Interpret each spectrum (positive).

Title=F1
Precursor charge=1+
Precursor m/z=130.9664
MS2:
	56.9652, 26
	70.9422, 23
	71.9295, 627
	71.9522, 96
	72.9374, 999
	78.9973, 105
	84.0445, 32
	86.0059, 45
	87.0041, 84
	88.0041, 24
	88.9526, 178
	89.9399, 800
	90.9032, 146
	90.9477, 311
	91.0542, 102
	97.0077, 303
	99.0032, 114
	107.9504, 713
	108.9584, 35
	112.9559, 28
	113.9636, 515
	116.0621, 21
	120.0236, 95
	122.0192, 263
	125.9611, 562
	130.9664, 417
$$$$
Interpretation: Reads as iron adduct ion (FeC2H5NO2+). Retention 3.6 min.

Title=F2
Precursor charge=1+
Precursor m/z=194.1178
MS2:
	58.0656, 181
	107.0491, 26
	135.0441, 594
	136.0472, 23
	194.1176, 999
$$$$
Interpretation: Assigned ions: 135.0441 C8H7O2+, 58.0656 C3H8N+. Tentatively (4-carboxyphenyl)methyl-trimethylazanium, C[N+](C)(C)Cc1ccc(C(=O)O)cc1 (C11H16NO2, [M]+). Retention 3.1 min.
Chance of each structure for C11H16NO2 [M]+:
- (4-carboxyphenyl)methyl-trimethylazanium, C[N+](C)(C)Cc1ccc(C(=O)O)cc1: 0.58
- (3-carboxyphenyl)methyl-trimethylazanium, C[N+](C)(C)Cc1cccc(C(=O)O)c1: 0.06
- other: 0.36

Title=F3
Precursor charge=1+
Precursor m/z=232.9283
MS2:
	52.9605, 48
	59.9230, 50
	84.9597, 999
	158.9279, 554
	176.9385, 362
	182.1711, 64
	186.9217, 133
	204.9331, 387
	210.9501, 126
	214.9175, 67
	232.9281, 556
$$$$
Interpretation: Reads as inorganic or metal-containing ion. Retention 3.5 min.

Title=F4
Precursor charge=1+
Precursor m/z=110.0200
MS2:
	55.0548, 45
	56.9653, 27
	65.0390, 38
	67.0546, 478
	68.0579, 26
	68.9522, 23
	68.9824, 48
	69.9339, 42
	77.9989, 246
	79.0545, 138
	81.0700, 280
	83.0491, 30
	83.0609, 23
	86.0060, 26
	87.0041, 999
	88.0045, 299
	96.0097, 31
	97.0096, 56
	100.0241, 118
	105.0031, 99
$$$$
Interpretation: Reads as magnesium adduct ion (MgC2H4N3O+). Retention 3.3 min.

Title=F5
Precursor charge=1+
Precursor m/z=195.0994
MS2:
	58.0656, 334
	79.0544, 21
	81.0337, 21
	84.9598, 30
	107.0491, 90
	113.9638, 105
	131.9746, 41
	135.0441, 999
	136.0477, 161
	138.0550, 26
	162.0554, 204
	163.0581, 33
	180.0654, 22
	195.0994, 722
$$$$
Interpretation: Best ion formula, uncertain: C9H16NaO3+. This ion alone may not settle the call. Retention 3.2 min.

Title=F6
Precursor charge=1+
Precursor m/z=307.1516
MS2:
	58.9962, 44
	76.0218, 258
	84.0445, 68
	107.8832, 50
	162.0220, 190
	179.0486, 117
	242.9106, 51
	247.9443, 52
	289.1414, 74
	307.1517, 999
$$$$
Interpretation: Ion formula C15H24NaO5+; adduct and structure open. A better scan would help confirm this. Retention 3.3 min.

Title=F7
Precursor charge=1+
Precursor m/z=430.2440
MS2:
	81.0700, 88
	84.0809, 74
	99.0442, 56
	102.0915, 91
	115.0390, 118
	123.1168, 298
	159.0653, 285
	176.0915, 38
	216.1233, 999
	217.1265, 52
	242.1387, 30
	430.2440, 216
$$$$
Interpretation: Main product ions: 216.1233 C10H18NO4+, 159.0653 C7H11O4+, 123.1168 C9H15+, 115.0390 C5H7O3+. [M+H]+ of C21H35NO8, probably COC(=O)CCC(=O)OCCN1C(C)(C)CC(OC(=O)CCC(=O)OC)CC1(C)C. Class: Carboxylic acids and derivatives. Retention 3.1 min.
Chance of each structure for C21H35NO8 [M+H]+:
- COC(=O)CCC(=O)OCCN1C(C)(C)CC(OC(=O)CCC(=O)OC)CC1(C)C: 0.78
- other: 0.22

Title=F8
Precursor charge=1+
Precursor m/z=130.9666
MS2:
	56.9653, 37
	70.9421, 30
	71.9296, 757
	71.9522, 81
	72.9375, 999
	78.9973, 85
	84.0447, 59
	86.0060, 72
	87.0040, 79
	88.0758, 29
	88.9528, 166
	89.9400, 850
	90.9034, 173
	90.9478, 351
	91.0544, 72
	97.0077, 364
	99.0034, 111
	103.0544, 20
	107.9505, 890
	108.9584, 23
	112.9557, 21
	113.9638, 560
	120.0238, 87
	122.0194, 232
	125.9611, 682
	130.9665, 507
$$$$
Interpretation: Reads as iron adduct ion (FeC2H5NO2+). Retention 3.1 min.

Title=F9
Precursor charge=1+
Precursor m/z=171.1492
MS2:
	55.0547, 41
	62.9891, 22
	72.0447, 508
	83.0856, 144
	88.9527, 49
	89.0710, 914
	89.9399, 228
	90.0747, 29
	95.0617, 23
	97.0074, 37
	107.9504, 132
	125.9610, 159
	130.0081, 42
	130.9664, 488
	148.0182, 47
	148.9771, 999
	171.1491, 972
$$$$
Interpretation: Peaks explained: 89.0710 C3H9N2O+, 72.0447 C3H6NO+. Best ion formula, uncertain: C9H19N2O+. Retention 3.5 min.

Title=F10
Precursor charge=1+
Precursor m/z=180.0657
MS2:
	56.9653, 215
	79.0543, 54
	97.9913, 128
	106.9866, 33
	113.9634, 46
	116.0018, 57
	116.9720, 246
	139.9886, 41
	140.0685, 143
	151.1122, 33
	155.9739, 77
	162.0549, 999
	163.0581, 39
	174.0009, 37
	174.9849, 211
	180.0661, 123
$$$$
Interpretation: Main product ions: 162.0549 C9H8NO2+, 79.0543 C6H7+. C9H10NO3+; most likely C9H9NO3 as [M+H]+. No structure assigned. Retention 3.5 min.
Chance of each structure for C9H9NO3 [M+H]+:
- O=C(O)c1cc2c(nc1O)CCC2: 0.11
- 7-(hydroxymethyl)-4-methyl-1H-furo[3,4-c]pyridin-3-one, Cc1ncc(CO)c2c1C(=O)OC2: 0.03
- other: 0.86

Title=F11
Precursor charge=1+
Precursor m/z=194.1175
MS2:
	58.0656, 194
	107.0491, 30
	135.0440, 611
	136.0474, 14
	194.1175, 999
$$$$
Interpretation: Assigned ions: 135.0440 C8H7O2+, 107.0491 C7H7O+, 58.0656 C3H8N+. Tentatively (4-carboxyphenyl)methyl-trimethylazanium, C[N+](C)(C)Cc1ccc(C(=O)O)cc1 (C11H16NO2, [M]+). Retention 3.6 min.
Chance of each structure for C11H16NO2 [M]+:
- (4-carboxyphenyl)methyl-trimethylazanium, C[N+](C)(C)Cc1ccc(C(=O)O)cc1: 0.58
- (3-carboxyphenyl)methyl-trimethylazanium, C[N+](C)(C)Cc1cccc(C(=O)O)c1: 0.06
- other: 0.36

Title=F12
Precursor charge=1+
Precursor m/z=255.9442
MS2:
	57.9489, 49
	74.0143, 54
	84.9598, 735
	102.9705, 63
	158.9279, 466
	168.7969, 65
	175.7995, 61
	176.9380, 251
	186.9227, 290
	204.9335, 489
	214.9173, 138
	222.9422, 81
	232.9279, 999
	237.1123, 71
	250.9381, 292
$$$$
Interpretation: Reads as inorganic or metal-containing ion. Retention 3.4 min.

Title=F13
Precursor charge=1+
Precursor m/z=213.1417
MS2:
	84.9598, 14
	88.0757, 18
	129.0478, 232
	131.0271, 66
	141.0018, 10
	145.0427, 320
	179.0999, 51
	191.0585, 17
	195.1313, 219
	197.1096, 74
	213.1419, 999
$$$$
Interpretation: Neutral losses: H2O to 195.1313. Retention 3.6 min.

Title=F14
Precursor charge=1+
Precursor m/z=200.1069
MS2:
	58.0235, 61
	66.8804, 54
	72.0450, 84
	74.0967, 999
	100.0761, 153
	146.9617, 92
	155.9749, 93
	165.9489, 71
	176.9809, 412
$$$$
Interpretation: Ion formula C13H14NO+; adduct and structure open. A better scan would help confirm this. Retention 3.8 min.

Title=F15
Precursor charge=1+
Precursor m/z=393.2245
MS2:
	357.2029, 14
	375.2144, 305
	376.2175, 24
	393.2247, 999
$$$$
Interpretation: Tentatively 6-keto-PGF1a, CCCCCC(O)C=CC1C(O)CC(O)C1CC(=O)CCCCC(=O)O (C20H34O6, [M+Na]+). Class: Fatty Acyls. Retention 3.9 min.
Chance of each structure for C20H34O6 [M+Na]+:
- 6-keto-PGF1a, CCCCCC(O)C=CC1C(O)CC(O)C1CC(=O)CCCCC(=O)O: 0.65
- TXB2, CCCCCC(O)C=CC1OC(O)CC(O)C1CC=CCCCC(=O)O: 0.12
- 19R-Hydroxy-PGE1, CC(O)CCCC(O)C=CC1C(O)CC(=O)C1CCCCCCC(=O)O: 0.06
- other: 0.17

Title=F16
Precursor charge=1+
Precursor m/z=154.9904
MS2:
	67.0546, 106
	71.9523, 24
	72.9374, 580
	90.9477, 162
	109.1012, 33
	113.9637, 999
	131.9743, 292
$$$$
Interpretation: Reads as inorganic or metal-containing ion. Retention 3.3 min.

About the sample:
Source: Mus musculus
Instrument: Q Exactive
Preparation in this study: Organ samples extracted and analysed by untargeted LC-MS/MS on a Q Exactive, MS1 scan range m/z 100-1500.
Sex: female
Material: lung
Data set: ABX 3D Mouse Plates 22-28
Repository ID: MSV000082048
